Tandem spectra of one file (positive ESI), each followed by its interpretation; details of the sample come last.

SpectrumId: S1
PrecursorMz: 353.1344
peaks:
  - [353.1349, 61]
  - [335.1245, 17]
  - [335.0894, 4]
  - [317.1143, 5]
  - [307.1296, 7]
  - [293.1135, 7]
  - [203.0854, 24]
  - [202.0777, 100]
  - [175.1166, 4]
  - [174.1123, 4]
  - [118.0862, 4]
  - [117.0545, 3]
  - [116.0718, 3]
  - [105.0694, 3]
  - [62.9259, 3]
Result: Best ion formula, uncertain: C16H21N2O7+. This spectrum alone may not be enough to confirm it. Retention time: 1.7 min.

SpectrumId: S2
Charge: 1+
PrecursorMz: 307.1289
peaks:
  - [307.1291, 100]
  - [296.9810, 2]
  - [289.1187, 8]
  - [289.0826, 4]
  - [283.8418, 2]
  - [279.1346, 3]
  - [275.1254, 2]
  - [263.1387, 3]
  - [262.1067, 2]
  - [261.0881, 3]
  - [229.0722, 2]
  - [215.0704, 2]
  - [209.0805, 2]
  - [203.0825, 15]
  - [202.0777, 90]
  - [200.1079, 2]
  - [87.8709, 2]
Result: Best ion formula, uncertain: C15H19N2O5+. This spectrum alone may not be enough to confirm it. Retention time: 1.7 min.

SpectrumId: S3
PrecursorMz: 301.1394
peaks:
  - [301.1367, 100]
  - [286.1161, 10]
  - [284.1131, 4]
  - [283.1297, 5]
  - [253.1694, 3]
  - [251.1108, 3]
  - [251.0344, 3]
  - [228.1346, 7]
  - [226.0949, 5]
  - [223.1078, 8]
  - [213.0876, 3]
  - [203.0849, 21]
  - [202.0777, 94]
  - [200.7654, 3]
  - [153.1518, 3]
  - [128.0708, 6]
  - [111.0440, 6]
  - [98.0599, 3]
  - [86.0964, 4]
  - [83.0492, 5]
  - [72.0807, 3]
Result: By mass alone: 128.0708 C6H10NO2+, 111.0440 C6H7O2+, 83.0492 C5H7O+. Retention time: 1.8 min.

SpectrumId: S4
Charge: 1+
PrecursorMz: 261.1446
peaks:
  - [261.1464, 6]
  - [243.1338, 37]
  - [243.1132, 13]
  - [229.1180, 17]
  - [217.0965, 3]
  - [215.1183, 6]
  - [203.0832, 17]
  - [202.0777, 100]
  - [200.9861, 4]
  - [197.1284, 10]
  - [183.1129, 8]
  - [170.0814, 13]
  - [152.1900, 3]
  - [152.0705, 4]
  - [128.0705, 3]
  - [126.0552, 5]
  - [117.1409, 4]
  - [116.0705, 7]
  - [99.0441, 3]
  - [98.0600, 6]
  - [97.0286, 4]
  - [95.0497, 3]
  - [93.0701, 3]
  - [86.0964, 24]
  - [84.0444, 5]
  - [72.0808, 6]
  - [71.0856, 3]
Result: Likely formula C11H20N2O5 ([M+H]+, ion C11H21N2O5+). Retention time: 1.8 min.

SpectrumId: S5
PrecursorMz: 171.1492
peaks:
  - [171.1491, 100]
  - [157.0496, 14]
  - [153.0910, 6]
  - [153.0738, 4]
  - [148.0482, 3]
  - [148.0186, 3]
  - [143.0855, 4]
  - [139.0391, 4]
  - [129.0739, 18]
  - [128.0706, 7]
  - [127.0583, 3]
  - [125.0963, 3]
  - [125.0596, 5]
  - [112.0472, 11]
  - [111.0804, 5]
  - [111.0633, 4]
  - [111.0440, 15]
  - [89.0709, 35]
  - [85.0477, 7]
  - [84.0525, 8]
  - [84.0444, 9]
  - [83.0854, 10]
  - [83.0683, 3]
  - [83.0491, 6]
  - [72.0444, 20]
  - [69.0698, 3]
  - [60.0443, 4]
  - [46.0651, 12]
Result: Likely formula C9H18N2O ([M+H]+, ion C9H19N2O+). Retention time: 1.9 min.

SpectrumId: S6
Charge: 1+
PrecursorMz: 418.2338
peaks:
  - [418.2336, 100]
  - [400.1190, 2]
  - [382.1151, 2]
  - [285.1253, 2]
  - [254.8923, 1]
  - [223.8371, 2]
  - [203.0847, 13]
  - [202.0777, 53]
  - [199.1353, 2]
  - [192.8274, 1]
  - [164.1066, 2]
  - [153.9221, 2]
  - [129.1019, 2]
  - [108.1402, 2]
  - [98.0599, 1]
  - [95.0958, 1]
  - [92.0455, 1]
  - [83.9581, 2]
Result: Formula candidates: C22H32N3O5+ (score 0.14, explains 50%). Retention time: 1.9 min.

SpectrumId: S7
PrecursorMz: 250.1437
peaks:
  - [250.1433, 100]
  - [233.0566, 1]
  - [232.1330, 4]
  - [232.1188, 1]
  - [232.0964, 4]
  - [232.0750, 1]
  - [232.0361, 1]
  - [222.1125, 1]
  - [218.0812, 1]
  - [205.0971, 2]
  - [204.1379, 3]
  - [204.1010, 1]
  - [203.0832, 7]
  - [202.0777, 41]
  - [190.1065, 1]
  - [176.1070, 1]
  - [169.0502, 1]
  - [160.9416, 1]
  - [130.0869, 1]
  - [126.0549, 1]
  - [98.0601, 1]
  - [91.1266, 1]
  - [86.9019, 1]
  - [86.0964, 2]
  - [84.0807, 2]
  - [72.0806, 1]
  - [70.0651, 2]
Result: Best ion formula, uncertain: C14H20NO3+. Retention time: 2.0 min.

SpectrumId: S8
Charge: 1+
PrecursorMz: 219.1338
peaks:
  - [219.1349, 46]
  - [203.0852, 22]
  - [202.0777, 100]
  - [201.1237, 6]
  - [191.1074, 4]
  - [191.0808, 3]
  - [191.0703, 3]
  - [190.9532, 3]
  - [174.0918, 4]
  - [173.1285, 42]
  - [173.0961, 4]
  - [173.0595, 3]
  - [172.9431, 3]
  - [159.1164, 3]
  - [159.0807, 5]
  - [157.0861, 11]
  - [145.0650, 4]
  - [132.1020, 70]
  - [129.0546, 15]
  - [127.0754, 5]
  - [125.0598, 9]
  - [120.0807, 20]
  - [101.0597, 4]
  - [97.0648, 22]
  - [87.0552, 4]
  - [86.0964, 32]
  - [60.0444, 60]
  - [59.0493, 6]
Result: The ion is C9H19N2O4+. Likely class: Carboxylic acids and derivatives. Retention time: 2.0 min.
Peak assignments: 219.1349: C9H19N2O4+ precursor; 201.1237: C9H17N2O3+ (H2O lost); 173.1285: C8H17N2O2+ (CH2O2 lost); 157.0861: C8H13O3+ (CH6N2O lost); 132.1020: C6H14NO2+ (C3H5NO2 lost); 129.0546: C6H9O3+ (C3H10N2O lost); 127.0754: C7H11O2+ (C2H8N2O2 lost); 125.0598: C7H9O2+ (C2H10N2O2 lost); 120.0807: C8H10N+ (CH9NO4 lost); 101.0597: C5H9O2+ (C4H10N2O2 lost); 97.0648: C6H9O+ (C3H10N2O3 lost); 86.0964: C5H12N+ (C4H7NO4 lost); 60.0444: C2H6NO+ (C7H13NO3 lost); 59.0493: C3H7O+ (C6H12N2O3 lost)

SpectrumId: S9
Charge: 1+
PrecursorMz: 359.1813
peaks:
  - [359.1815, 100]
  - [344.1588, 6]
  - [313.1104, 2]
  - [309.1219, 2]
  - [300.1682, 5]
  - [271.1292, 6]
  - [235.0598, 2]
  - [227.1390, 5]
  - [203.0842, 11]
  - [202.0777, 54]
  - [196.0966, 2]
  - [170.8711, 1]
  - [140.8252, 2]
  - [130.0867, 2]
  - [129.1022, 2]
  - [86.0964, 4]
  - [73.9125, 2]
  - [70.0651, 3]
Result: By mass alone: 86.0964 C5H12N+, 70.0651 C4H8N+. Retention time: 2.1 min.

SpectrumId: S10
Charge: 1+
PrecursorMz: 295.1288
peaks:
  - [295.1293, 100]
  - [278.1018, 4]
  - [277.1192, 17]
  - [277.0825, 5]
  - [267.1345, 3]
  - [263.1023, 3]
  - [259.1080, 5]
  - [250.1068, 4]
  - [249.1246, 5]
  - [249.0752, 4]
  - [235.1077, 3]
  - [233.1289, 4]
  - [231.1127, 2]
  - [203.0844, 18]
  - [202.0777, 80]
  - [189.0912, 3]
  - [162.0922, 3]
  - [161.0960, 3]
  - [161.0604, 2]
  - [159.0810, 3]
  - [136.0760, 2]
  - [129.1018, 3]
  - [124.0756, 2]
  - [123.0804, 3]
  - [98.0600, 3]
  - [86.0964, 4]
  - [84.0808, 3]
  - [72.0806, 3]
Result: Best ion formula, uncertain: C14H19N2O5+. This ion alone may not settle the call. Retention time: 2.1 min.

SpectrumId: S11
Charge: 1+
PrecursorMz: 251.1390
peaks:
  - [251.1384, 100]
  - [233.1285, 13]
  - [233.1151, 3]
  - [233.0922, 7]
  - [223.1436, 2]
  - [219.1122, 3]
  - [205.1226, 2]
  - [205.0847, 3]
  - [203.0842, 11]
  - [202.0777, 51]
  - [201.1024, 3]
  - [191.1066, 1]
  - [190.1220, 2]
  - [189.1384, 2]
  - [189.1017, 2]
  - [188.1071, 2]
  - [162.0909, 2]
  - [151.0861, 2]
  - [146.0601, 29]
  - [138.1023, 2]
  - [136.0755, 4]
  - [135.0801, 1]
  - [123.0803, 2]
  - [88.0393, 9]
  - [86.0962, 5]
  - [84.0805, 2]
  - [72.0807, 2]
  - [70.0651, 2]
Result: Best ion formula, uncertain: C13H19N2O3+. This spectrum alone may not be enough to confirm it. Retention time: 2.1 min.

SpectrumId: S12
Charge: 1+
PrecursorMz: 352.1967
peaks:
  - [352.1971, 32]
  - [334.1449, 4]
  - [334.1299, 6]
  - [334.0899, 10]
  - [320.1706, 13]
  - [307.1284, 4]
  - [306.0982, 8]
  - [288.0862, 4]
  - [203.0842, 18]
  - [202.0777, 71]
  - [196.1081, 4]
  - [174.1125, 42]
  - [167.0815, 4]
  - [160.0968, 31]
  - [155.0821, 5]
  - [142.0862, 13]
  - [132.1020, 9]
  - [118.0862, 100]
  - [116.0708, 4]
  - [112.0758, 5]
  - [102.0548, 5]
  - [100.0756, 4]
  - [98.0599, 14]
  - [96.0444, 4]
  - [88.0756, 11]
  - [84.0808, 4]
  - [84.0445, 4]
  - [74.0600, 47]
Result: Likely formula C15H29NO8 ([M+H]+, ion C15H30NO8+). Retention time: 2.1 min.
Peak assignments: 352.1971: C15H30NO8+ precursor; 320.1706: C14H26NO7+ (CH4O lost); 174.1125: C8H16NO3+ (C7H14O5 lost); 160.0968: C7H14NO3+ (C8H16O5 lost); 142.0862: C7H12NO2+; 132.1020: C6H14NO2+; 118.0862: C5H12NO2+; 112.0758: C6H10NO+; 102.0548: C4H8NO2+; 98.0599: C5H8NO+; 96.0444: C5H6NO+; 88.0756: C4H10NO+; 74.0600: C3H8NO+

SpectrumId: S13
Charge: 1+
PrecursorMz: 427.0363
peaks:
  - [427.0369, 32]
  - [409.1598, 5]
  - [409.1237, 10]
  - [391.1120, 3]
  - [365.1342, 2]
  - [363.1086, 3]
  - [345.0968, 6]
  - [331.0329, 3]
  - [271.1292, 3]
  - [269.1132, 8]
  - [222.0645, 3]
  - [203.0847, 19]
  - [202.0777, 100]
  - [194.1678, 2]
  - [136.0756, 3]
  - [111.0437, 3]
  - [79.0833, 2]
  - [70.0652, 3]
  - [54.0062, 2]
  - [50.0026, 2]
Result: Formula candidates: C17H16ClN2O7S+ (score 0.44, explains 49%). Retention time: 2.1 min.

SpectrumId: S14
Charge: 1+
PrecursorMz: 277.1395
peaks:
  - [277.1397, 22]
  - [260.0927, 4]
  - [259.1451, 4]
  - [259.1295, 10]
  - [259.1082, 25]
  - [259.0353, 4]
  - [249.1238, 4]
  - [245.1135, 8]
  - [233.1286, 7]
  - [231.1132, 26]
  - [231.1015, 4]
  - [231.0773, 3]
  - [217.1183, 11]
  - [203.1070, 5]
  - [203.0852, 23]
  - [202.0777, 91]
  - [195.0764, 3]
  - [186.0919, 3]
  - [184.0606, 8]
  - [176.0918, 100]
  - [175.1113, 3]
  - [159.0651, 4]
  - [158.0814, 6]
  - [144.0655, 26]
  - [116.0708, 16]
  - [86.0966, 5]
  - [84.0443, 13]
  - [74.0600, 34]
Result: Precursor loses C2H4O2 to 217.1183, C8H13NO5 to 74.0600. By mass alone: 158.0814 C7H12NO3+, 144.0655 C6H10NO3+, 116.0708 C5H10NO2+, 84.0443 C4H6NO+, 74.0600 C3H8NO+. Retention time: 2.2 min.

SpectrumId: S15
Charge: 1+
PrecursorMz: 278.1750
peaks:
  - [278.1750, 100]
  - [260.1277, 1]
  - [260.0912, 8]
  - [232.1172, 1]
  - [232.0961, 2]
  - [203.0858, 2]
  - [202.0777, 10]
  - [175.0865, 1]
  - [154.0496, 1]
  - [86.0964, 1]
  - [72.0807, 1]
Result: By mass alone: 154.0496 C7H8NO3+, 86.0964 C5H12N+, 72.0807 C4H10N+. Retention time: 2.2 min.

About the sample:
Listed for the study as a whole: Synechococcus, environmental samples
MS platform: Orbitrap Exploris 480
Material: marine DOM extract only
Method: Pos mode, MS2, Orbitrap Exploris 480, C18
Dataset: DOM Interlab Ring Trial LCMS - Lab 26
